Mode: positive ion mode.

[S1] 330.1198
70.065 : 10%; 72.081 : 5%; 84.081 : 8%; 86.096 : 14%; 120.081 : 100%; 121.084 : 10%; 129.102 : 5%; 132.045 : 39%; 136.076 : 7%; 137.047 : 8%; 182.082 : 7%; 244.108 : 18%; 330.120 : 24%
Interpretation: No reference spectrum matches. Formula candidates: C15H16N5O4+ (98% of fragment height). Top candidate: [M+H]+ of C15H15N5O4. Under C15H16N5O4+: fragments: 244.108 C13H14N3O2+, 182.082 C9H12NO3+, 136.076 C8H10NO+, 132.045 C8H6NO+, 120.081 C8H10N+, 84.081 C5H10N+, 72.081 C4H10N+, 70.065 C4H8N+. Eluted at 1.9 min.

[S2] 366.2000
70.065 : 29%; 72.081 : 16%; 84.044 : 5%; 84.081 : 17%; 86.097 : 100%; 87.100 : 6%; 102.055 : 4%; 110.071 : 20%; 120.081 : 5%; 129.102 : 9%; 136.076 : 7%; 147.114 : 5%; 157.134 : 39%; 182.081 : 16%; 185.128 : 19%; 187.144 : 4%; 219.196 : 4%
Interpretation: Tentatively Ala-Ile-Tyr, CCC(C)C(NC(=O)C(C)N)C(=O)NC(Cc1ccc(O)cc1)C(=O)O or a related isomer (C18H27N3O5, [M+H]+). Likely class: Polypeptides. Confidence 0.52. Eluted at 1.9 min.
Possible structures for C18H27N3O5 [M+H]+ (probability): 17% Ile-Ala-Tyr, CCC(C)C(N)C(=O)NC(C)C(=O)NC(Cc1ccc(O)cc1)C(=O)O; 10% Ala-Ile-Tyr, CCC(C)C(NC(=O)C(C)N)C(=O)NC(Cc1ccc(O)cc1)C(=O)O; 6% Leu-Ala-Tyr, CC(C)CC(N)C(=O)NC(C)C(=O)NC(Cc1ccc(O)cc1)C(=O)O; 67% not listed
Peak assignments: 70.065 C4H8N+; 72.081 C4H10N+; 84.044 C4H6NO+; 84.081 C5H10N+; 86.097 C5H12N+; 110.071 C5H8N3+; 120.081 C8H10N+; 129.102 C6H13N2O+; 136.076 C8H10NO+; 147.114 C6H15N2O2+; 157.134 C8H17N2O+; 182.081 C9H12NO3+; 185.128 C9H17N2O2+; 187.144 C9H19N2O2+

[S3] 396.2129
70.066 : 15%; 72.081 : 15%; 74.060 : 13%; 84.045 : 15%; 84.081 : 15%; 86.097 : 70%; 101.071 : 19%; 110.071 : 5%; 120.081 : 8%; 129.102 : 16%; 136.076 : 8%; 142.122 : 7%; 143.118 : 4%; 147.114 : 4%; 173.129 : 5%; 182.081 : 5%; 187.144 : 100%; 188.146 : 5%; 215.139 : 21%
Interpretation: C19H30N3O6+; most likely C19H29N3O6 as [M+H]+. No structure assigned. Likely class: Polypeptides. Confidence 1.00. Eluted at 2.0 min.
Possible structures for C19H29N3O6 [M+H]+ (probability): 27% Thr-Leu-Tyr, CC(C)CC(NC(=O)C(N)C(C)O)C(=O)NC(Cc1ccc(O)cc1)C(=O)O; 11% Thr-Ile-Tyr, CCC(C)C(NC(=O)C(N)C(C)O)C(=O)NC(Cc1ccc(O)cc1)C(=O)O; 62% not listed
Peak assignments: 70.066 C4H8N+; 72.081 C4H10N+; 74.060 C3H8NO+; 84.045 C4H6NO+; 84.081 C5H10N+; 86.097 C5H12N+; 101.071 C4H9N2O+; 110.071 C5H8N3+; 120.081 C8H10N+; 129.102 C6H13N2O+; 136.076 C8H10NO+; 142.122 C8H16NO+; 143.118 C7H15N2O+; 173.129 C8H17N2O2+; 182.081 C9H12NO3+; 187.144 C9H19N2O2+; 215.139 C10H19N2O3+

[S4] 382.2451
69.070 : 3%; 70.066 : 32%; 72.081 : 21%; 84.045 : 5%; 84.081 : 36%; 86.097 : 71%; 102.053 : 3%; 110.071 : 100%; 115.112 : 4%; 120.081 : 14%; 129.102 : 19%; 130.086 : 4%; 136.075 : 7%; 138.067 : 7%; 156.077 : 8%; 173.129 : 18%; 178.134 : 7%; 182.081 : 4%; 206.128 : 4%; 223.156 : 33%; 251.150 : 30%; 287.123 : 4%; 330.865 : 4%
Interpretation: Tentatively CCC(C)C(NC(=O)C(Cc1cnc[nH]1)NC(=O)C(N)CC(C)C)C(=O)O or a related isomer (C18H31N5O4, [M+H]+). Likely class: Polypeptides. Confidence 0.52. Eluted at 2.0 min.
Peak assignments: 70.066 C4H8N+; 72.081 C4H10N+; 84.045 C4H6NO+; 84.081 C5H10N+; 86.097 C5H12N+; 110.071 C5H8N3+; 120.081 C8H10N+; 129.102 C6H13N2O+; 130.086 C6H12NO2+; 136.075 C8H10NO+; 138.067 C6H8N3O+; 156.077 C6H10N3O2+; 173.129 C8H17N2O2+; 178.134 C10H16N3+; 223.156 C11H19N4O+; 251.150 C12H19N4O2+

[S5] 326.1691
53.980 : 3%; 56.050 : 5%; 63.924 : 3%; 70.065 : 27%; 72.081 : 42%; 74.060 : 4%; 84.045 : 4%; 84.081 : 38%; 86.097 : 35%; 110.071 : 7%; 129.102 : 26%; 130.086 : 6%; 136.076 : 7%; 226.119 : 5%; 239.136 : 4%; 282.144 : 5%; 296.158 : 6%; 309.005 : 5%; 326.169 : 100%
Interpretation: Ion formula probably C13H25N3NaO5+. Confidence 0.80. Eluted at 2.1 min.
Peak assignments: 56.050 C3H6N+; 70.065 C4H8N+; 72.081 C4H10N+; 74.060 C3H8NO+; 84.045 C4H6NO+; 84.081 C5H10N+; 86.097 C5H12N+; 110.071 C5H8N3+; 129.102 C6H13N2O+; 130.086 C6H12NO2+; 136.076 C8H10NO+; 226.119 C10H16N3O3+; 239.136 C10H20N2NaO3+ loss of C3H5NO2; 296.158 C12H23N3NaO4+ loss of CH2O; 326.169 precursor

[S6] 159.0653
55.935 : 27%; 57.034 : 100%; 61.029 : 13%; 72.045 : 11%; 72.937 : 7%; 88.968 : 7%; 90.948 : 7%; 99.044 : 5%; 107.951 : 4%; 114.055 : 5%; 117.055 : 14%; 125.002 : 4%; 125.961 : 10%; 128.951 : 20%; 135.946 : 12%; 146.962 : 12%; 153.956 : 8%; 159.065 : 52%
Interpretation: Ion formula probably C7H11O4+. Confidence 0.74. Eluted at 2.1 min.
Possible structures (probability): 28% Glyceryl diacetate, CC(=O)OCC(CO)OC(C)=O as [M+H-H2O]+; 6% (3-acetyloxy-2-hydroxypropyl) acetate, CC(=O)OCC(O)COC(C)=O as [M+H-H2O]+; 3% 2-acetyloxyprop-1-enyl acetate, CC(=O)OC=C(C)OC(C)=O as [M+H]+; 63% not listed
Peak assignments: 57.034 C3H5O+; 61.029 C2H5O2+ loss of C5H6O2; 99.044 C5H7O2+ loss of C2H4O2; 117.055 C5H9O3+ loss of C2H2O; 159.065 precursor

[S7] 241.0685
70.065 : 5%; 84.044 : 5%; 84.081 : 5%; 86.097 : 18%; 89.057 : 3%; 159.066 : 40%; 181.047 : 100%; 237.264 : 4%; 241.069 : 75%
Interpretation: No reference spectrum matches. No confident formula. Neutral losses: C2H4O2 to 181.047. Small ions: 84.044 C4H6NO+. Eluted at 2.1 min.

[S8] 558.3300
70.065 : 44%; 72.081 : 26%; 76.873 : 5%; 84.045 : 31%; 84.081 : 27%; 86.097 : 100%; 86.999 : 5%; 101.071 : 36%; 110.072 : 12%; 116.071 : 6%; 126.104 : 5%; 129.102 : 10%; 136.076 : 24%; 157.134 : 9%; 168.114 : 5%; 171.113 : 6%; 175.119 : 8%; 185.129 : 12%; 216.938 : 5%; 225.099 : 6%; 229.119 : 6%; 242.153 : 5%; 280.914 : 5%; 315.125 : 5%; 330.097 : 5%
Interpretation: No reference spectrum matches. No confident formula. Small ions: 157.134 C8H17N2O+, 129.102 C6H13N2O+, 116.071 C5H10NO2+, 110.072 C5H8N3+, 101.071 C4H9N2O+, 86.097 C5H12N+, 84.081 C5H10N+, 84.045 C4H6NO+, 72.081 C4H10N+, 70.065 C4H8N+. Commonly read as 86.097 (leucine or isoleucine immonium), 84.081 (lysine or pipecolate immonium), 84.045 (glutamate or glutamine fragment), though other structures fit. Eluted at 2.1 min.

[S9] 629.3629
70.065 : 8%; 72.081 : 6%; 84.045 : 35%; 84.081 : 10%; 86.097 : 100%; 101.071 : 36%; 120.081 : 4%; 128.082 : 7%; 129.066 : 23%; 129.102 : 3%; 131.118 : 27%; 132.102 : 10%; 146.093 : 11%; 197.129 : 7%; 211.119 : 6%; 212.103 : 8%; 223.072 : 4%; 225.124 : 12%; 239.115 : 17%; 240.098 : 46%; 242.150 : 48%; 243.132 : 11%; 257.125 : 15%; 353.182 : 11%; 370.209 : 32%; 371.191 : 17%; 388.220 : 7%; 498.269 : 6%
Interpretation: C27H49N8O9+; most likely C27H48N8O9 as [M+H]+. No structure assigned. Likely class: Polypeptides. Confidence 0.88. Eluted at 2.2 min.
Peak assignments: 70.065 C4H8N+; 72.081 C4H10N+; 84.045 C4H6NO+; 84.081 C5H10N+; 86.097 C5H12N+; 101.071 C4H9N2O+; 128.082 C5H10N3O+; 129.066 C5H9N2O2+; 131.118 C6H15N2O+; 132.102 C6H14NO2+; 146.093 C5H12N3O2+; 197.129 C10H17N2O2+; 212.103 C9H14N3O3+; 225.124 C11H17N2O3+; 239.115 C10H15N4O3+; 240.098 C10H14N3O4+; 242.150 C11H20N3O3+; 388.220 C16H30N5O6+

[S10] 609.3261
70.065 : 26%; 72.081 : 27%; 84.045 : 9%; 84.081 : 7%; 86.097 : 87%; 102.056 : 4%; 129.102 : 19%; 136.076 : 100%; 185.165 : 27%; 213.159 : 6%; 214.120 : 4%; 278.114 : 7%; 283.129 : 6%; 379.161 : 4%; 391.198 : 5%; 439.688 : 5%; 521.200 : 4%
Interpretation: C28H45N6O9+; most likely C28H44N6O9 as [M+H]+. No structure assigned. This scan alone may not settle the call. Confidence 0.76. Eluted at 2.2 min.
Peak assignments: 70.065 C4H8N+; 72.081 C4H10N+; 84.045 C4H6NO+; 84.081 C5H10N+; 86.097 C5H12N+; 102.056 C4H8NO2+; 129.102 C6H13N2O+; 136.076 C8H10NO+; 185.165 C10H21N2O+; 213.159 C11H21N2O2+; 214.120 C9H16N3O3+; 278.114 C13H16N3O4+; 283.129 C13H19N2O5+; 379.161 C17H23N4O6+

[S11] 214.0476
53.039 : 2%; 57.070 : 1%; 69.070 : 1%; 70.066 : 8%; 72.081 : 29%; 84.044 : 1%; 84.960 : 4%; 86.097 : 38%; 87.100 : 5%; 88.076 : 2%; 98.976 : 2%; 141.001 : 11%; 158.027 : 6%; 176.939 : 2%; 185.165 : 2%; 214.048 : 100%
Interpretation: Ion formula probably C10H9NNaO3+. This ion alone may not settle the call. Eluted at 2.2 min.

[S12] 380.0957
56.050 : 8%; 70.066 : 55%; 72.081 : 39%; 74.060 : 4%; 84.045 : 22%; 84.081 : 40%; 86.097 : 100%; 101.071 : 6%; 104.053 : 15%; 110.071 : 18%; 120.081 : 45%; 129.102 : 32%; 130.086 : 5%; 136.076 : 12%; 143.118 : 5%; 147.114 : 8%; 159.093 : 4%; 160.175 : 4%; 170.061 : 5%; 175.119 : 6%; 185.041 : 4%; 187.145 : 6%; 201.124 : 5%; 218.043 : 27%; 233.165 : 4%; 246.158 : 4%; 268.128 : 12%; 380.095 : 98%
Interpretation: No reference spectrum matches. Formula candidates: C11H19N5O8P+ (92% of fragment height). Neutral losses: C6H10O5 to 218.043. Small ions: 136.076 C8H10NO+, 129.102 C6H13N2O+, 120.081 C8H10N+, 110.071 C5H8N3+, 101.071 C4H9N2O+, 86.097 C5H12N+, 84.081 C5H10N+, 84.045 C4H6NO+, 72.081 C4H10N+, 70.066 C4H8N+, 56.050 C3H6N+. Commonly read as 120.081 (phenylalanine immonium), 110.071 (histidine immonium), 86.097 (leucine or isoleucine immonium), though other structures fit. Eluted at 2.2 min.

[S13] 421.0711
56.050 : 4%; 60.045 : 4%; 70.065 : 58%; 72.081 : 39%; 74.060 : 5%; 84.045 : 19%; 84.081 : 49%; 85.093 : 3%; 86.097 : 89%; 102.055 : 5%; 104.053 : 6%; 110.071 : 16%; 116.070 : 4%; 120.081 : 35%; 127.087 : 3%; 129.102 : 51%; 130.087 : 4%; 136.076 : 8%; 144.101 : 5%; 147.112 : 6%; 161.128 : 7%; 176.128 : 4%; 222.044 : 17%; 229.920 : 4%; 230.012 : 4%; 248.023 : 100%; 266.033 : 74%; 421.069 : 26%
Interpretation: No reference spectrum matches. Formula candidates: C18H17N2O8S+ (96% of fragment height). Small ions: 147.112 C6H15N2O2+, 136.076 C8H10NO+, 129.102 C6H13N2O+, 120.081 C8H10N+, 110.071 C5H8N3+, 86.097 C5H12N+, 84.081 C5H10N+, 84.045 C4H6NO+, 72.081 C4H10N+, 70.065 C4H8N+. Commonly read as 120.081 (phenylalanine immonium), 110.071 (histidine immonium), 86.097 (leucine or isoleucine immonium), though other structures fit. Eluted at 2.2 min.

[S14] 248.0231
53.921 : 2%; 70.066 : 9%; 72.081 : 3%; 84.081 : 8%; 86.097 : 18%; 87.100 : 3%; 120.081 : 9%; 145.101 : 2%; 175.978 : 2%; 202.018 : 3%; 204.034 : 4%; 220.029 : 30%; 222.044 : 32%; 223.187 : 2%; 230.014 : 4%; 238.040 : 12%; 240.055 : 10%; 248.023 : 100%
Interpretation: Reads as calcium adduct ion (CaC10H10NO4+). Confidence 0.82. Eluted at 2.2 min.

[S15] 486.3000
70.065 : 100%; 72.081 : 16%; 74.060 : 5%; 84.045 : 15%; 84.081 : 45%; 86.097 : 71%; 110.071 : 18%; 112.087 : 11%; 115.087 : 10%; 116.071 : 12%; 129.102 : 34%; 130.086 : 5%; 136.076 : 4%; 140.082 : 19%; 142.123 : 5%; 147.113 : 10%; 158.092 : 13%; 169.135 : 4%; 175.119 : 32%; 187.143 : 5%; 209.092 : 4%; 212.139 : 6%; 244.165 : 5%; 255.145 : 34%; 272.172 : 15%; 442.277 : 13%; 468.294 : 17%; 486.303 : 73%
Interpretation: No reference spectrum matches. No confident formula. Small ions: 158.092 C6H12N3O2+, 129.102 C6H13N2O+, 116.071 C5H10NO2+, 115.087 C5H11N2O+, 112.087 C5H10N3+, 110.071 C5H8N3+, 86.097 C5H12N+, 84.081 C5H10N+, 84.045 C4H6NO+, 72.081 C4H10N+, 70.065 C4H8N+. Commonly read as 110.071 (histidine immonium), 86.097 (leucine or isoleucine immonium), 84.081 (lysine or pipecolate immonium), though other structures fit. Eluted at 2.2 min.

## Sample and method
Sample origin: Mus musculus
Mass spectrometer: Q Exactive
Sample metadata: method: reverse phase C18, positive ESI, Q Exactive; material: stomach; extract: methanol-water (1:1)
Study: ABX 3D Mouse Plates 1-16
Tags: 3DMouse
Accession: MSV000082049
